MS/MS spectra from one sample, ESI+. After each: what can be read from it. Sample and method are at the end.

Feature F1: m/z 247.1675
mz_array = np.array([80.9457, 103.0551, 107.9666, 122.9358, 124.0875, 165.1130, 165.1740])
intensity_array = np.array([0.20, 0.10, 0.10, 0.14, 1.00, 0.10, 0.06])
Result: Ion formula probably C12H19N6+. (p = 0.82). tR 9.8 min.
Assigned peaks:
  165.1130: C8H13N4+ (loss of C4H6N2)
  124.0875: C6H10N3+ (loss of C6H9N3)
  103.0551: C8H7+ (loss of C4H12N6)

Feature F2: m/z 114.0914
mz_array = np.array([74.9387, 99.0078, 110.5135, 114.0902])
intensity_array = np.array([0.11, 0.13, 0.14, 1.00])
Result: Ion formula probably C6H12NO+. This scan alone may not settle the call. tR 7.9 min.

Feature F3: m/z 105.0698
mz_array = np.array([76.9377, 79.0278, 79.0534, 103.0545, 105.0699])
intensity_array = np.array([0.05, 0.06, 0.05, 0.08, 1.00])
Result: Composition C8H9+; not identified further. tR 9.3 min.

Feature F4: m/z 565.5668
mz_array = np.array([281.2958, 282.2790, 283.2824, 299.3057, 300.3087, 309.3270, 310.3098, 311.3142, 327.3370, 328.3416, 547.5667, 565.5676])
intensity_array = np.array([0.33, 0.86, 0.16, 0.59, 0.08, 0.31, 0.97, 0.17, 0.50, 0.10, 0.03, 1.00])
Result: [M+H]+ of C36H72N2O2; probably N-[2-(hexadecanoylamino)ethyl]octadecanamide, CCCCCCCCCCCCCCCCCC(=O)NCCNC(=O)CCCCCCCCCCCCCCC or a near isomer. Class: Fatty Acyls. (p = 0.73). tR 9.5 min.
Structure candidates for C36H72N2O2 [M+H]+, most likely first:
  N-[2-(hexadecanoylamino)ethyl]octadecanamide, CCCCCCCCCCCCCCCCCC(=O)NCCNC(=O)CCCCCCCCCCCCCCC: 73%
  not listed: 27%
Assigned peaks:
  565.5676: precursor
  327.3370: C20H43N2O+
  310.3098: C20H40NO+
  309.3270: C20H41N2+
  299.3057: C18H39N2O+
  282.2790: C18H36NO+
  281.2958: C18H37N2+

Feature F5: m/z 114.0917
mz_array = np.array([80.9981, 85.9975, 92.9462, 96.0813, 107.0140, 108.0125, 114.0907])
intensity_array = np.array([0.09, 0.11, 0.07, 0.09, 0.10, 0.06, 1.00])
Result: Ion C6H12NO+, likely [M+H]+ of C6H11NO; structure open. tR 8.0 min.

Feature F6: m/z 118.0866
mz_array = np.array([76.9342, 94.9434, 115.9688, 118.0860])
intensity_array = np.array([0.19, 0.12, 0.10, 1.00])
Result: Composition C5H12NO2+; not identified further. This scan alone may not settle the call. tR 7.9 min.

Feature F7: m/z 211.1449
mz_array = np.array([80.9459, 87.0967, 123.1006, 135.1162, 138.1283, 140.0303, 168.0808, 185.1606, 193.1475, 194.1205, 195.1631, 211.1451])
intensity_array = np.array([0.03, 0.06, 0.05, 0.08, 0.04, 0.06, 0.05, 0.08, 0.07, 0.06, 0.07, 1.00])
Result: Ion formula probably C11H19N2O2+. tR 8.7 min.

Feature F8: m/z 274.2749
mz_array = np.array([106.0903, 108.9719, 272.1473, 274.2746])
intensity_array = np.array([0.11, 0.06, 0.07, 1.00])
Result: Ion formula probably C16H36NO2+. tR 8.9 min.

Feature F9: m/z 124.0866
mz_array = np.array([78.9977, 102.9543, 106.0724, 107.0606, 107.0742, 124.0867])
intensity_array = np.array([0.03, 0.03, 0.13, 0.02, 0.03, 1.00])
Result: Ion C6H10N3+, likely [M+H]+ of C6H9N3; structure open. tR 8.8 min.

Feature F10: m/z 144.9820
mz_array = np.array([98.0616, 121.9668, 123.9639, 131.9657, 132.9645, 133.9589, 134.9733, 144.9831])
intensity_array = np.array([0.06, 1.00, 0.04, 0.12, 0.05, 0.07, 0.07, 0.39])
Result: Reads as inorganic or metal-containing ion. (p = 0.80). tR 9.2 min.

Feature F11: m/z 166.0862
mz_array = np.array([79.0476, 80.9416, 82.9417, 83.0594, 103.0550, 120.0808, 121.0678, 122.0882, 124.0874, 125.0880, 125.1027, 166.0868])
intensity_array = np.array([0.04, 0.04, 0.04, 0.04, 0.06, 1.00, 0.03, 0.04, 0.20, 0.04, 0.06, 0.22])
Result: Tentatively Phenylalanine, NC(Cc1ccccc1)C(=O)O or a related isomer (C9H11NO2, [M+H]+). (p = 0.69). tR 9.8 min.
Structure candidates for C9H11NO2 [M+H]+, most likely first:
  Phenylalanine, NC(Cc1ccccc1)C(=O)O: 44%
  not listed: 56%
Assigned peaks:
  166.0868: precursor
  120.0808: C8H10N+ (loss of CH2O2)
  103.0550: C8H7+ (loss of CH5NO2)

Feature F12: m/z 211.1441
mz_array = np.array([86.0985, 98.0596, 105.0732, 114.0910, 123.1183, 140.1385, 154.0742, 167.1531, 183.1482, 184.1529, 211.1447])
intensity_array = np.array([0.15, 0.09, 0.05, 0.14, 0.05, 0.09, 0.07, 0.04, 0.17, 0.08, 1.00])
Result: Tentatively Cyclo(proline-leucine), CC(C)CC1NC(=O)C2CCCN2C1=O or a related isomer (C11H18N2O2, [M+H]+). Class: Carboxylic acids and derivatives. (p = 0.61). tR 7.6 min.
Structure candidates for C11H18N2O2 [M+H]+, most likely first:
  Cyclo(proline-leucine), CC(C)CC1NC(=O)C2CCCN2C1=O: 61%
  CCCCC1NC(=O)C2CCCN2C1=O: 8%
  not listed: 31%
Assigned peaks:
  211.1447: precursor
  183.1482: C10H19N2O+ (loss of CO)
  167.1531: C10H19N2+ (loss of CO2)
  154.0742: C7H10N2O2+•
  114.0910: C6H12NO+ (loss of C5H7NO)
  98.0596: C5H8NO+ (loss of C6H11NO)

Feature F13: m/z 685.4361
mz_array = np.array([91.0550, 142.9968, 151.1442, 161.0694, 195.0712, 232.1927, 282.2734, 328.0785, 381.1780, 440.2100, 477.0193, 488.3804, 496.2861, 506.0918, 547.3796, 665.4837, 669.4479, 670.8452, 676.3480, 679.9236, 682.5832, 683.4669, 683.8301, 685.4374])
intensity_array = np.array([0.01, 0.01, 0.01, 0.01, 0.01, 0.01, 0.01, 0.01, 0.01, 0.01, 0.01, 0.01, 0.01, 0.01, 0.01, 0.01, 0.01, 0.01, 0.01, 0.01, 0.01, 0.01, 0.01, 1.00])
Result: Ion formula probably C42H63NaO4P+. This scan alone may not settle the call. tR 9.6 min.

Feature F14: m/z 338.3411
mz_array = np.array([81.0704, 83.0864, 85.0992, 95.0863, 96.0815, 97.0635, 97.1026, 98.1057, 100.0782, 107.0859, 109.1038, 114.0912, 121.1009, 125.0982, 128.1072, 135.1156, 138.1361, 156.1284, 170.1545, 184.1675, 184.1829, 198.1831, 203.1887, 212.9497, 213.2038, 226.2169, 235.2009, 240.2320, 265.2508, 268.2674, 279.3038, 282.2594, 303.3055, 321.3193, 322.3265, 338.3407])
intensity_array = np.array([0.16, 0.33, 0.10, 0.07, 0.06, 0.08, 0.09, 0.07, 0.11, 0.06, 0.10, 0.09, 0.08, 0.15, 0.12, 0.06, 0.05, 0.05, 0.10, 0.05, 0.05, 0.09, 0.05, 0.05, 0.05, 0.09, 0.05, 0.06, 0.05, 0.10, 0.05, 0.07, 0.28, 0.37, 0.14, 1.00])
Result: Composition C22H44NO+; not identified further. tR 7.8 min.

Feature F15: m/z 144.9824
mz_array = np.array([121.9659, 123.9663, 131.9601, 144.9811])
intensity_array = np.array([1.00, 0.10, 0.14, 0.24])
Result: Reads as inorganic or metal-containing ion. (p = 0.80). tR 9.8 min.

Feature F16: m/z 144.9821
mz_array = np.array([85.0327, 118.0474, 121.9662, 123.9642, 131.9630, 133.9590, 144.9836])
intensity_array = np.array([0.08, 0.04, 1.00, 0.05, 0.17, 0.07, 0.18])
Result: Reads as inorganic or metal-containing ion. (p = 0.80). tR 8.6 min.

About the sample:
Organism listed for the study: Homo sapiens
Acquired on: maXis
Preparation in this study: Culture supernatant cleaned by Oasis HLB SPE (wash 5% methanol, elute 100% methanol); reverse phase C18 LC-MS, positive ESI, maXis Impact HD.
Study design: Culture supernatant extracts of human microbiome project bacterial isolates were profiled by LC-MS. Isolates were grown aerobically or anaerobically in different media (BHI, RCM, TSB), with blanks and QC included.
Medium: reinforced clostridial medium
Material: culture supernatant
Extract: SPE, 100% methanol elution
Strain: Prevotella denticola F0289, Oral Taxon 291
Method: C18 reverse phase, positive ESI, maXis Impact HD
Setting: anaerobic
Data set: HMP cultures full set
